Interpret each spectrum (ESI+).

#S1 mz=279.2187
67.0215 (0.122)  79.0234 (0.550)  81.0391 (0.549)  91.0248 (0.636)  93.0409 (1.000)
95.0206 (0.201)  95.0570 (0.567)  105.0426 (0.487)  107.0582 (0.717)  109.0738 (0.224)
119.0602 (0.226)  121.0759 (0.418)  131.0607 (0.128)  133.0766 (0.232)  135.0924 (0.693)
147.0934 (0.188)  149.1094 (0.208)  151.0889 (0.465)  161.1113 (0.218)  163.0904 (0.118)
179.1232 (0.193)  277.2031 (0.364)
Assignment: Fragments with one fitting formula: 121.0759 C7H9N2+, 119.0602 C7H7N2+. It comes off at 5.1 min.

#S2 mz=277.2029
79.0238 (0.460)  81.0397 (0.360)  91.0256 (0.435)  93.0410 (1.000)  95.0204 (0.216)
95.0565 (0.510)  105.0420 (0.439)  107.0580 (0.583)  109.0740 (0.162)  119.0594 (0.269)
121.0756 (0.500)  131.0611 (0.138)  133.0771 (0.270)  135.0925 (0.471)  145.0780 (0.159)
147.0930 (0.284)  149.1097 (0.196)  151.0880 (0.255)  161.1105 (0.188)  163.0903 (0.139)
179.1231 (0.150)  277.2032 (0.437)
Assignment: Fragments with one fitting formula: 121.0756 C7H9N2+. It comes off at 5.2 min.

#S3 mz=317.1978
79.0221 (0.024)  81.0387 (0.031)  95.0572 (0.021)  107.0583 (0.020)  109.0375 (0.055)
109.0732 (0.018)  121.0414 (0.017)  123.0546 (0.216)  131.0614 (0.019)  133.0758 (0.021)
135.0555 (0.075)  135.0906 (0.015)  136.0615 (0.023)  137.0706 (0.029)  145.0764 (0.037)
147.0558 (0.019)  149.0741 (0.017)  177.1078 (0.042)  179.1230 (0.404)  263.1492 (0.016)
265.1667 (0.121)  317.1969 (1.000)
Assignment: Fragments with one fitting formula: 145.0764 C9H9N2+, 133.0758 C8H9N2+. It comes off at 5.2 min.

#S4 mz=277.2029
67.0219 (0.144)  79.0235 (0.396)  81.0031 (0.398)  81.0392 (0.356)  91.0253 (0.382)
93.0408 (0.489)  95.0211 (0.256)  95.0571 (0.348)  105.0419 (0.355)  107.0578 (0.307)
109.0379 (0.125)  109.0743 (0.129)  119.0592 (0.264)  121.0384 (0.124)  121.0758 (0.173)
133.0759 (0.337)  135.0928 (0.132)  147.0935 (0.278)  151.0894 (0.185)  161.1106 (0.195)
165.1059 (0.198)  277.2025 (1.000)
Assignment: Fragments with one fitting formula: 133.0759 C8H9N2+, 121.0758 C7H9N2+. It comes off at 5.3 min.

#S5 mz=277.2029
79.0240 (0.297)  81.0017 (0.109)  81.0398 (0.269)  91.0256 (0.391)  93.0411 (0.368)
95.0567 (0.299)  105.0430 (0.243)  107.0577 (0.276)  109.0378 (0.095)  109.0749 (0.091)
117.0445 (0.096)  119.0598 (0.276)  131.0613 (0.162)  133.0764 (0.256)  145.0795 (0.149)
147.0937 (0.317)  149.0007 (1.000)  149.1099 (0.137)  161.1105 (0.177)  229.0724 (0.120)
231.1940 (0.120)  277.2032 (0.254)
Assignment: Fragments with one fitting formula: 133.0764 C8H9N2+, 119.0598 C7H7N2+, 117.0445 C7H5N2+. It comes off at 5.3 min.

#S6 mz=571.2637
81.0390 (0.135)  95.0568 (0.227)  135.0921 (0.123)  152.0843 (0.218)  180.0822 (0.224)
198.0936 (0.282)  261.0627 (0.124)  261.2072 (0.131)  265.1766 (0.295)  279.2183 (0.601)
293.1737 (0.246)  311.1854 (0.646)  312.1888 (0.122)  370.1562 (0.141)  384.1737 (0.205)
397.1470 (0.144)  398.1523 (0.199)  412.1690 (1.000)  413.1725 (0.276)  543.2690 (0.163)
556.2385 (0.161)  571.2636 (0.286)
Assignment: Losses from the precursor: CO to 543.2690. Fragments with one fitting formula: 135.0921 C8H11N2+. It comes off at 5.4 min.

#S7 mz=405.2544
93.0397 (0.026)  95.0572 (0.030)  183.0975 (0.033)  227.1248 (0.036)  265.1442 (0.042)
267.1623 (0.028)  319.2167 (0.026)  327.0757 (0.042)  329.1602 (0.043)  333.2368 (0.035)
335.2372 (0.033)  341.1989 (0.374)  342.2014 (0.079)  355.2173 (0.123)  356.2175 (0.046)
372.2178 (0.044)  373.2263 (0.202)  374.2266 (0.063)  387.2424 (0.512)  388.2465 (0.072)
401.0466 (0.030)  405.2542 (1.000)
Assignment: Tentative composition C26H33N2O2+. It comes off at 5.4 min.
Annotated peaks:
- 405.2542 C26H33N2O2+ precursor
- 387.2424 C26H31N2O+ (loss of H2O)
- 373.2263 C25H29N2O+ (loss of CH4O)
- 355.2173 C25H27N2+ (loss of CH6O2)
- 335.2372 C24H31O+ (loss of C2H2N2O)
- 319.2167 C22H27N2+ (loss of C4H6O2)

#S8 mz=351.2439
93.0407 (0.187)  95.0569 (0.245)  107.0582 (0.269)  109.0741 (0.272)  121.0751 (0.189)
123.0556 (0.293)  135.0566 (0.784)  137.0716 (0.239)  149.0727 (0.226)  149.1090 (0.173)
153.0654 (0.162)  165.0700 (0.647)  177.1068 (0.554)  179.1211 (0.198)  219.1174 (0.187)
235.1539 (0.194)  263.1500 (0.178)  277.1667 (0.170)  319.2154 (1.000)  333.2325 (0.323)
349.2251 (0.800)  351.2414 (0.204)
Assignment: Tentative composition C23H31N2O+. A better scan would help confirm this. It comes off at 5.4 min.

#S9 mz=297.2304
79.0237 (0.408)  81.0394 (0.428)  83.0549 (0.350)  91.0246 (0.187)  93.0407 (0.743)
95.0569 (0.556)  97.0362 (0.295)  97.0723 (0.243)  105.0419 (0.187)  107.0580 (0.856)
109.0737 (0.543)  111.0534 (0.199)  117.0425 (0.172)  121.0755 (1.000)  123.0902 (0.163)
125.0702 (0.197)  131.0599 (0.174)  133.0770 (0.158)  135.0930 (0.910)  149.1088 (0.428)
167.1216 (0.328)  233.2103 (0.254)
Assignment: Fragments with one fitting formula: 131.0599 C8H7N2+, 121.0755 C7H9N2+. It comes off at 5.4 min.

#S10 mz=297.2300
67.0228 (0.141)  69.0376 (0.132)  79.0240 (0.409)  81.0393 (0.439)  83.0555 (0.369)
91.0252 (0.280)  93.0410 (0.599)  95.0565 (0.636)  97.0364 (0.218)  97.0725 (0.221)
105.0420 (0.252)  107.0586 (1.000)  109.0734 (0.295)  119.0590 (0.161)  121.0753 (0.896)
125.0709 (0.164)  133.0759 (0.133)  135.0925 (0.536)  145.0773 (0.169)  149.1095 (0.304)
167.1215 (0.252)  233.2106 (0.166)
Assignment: Fragments with one fitting formula: 133.0759 C8H9N2+, 121.0753 C7H9N2+. It comes off at 5.5 min.

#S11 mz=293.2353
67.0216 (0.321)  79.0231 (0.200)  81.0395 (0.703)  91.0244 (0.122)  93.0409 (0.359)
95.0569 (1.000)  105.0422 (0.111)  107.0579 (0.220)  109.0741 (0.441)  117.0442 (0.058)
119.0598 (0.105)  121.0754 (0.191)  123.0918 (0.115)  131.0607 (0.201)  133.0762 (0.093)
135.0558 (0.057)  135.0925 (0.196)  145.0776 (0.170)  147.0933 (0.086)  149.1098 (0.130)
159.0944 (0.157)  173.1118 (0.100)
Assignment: Fragments with one fitting formula: 133.0762 C8H9N2+, 123.0918 C7H11N2+. It comes off at 5.6 min.

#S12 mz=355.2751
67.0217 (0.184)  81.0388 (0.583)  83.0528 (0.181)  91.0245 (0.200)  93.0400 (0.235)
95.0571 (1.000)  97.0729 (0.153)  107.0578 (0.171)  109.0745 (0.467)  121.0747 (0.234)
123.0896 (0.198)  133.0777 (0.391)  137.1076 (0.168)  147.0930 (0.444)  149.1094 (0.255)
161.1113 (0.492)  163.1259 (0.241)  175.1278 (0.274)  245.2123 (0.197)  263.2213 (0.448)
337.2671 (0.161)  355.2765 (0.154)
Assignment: Fragments with one fitting formula: 137.1076 C8H13N2+. It comes off at 5.8 min.

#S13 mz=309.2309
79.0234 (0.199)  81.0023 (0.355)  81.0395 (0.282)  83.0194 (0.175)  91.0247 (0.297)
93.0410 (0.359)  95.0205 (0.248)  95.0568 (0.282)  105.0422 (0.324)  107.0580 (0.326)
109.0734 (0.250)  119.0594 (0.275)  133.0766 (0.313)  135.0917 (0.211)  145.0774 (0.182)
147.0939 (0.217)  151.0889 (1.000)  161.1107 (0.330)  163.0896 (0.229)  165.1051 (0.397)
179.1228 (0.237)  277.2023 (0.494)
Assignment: Fragments with one fitting formula: 135.0917 C8H11N2+. It comes off at 5.8 min.

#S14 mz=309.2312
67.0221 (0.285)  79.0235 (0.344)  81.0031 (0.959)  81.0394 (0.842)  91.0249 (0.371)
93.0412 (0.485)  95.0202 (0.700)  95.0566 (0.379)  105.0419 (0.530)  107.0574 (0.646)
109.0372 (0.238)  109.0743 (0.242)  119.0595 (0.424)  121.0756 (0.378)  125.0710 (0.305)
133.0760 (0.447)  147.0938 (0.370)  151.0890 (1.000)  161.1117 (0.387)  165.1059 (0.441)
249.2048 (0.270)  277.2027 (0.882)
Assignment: Fragments with one fitting formula: 133.0760 C8H9N2+, 121.0756 C7H9N2+, 119.0595 C7H7N2+. It comes off at 5.8 min.

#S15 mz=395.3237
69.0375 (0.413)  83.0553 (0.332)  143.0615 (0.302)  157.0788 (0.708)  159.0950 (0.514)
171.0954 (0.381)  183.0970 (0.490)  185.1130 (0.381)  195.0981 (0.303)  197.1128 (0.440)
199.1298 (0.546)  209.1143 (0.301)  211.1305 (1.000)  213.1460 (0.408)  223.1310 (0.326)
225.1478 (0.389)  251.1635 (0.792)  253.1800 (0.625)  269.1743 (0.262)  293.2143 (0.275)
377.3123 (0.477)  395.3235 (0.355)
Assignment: Losses from the precursor: H2O to 377.3123. It comes off at 5.9 min.

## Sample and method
Organism: Connopus acervatus
Instrument: impact HD
Setting: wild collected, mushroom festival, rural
Extract: methanol
Material: mushroom fruiting body tissue
Title: Mount Pisgah Mushrooms 2019 Samples
MassIVE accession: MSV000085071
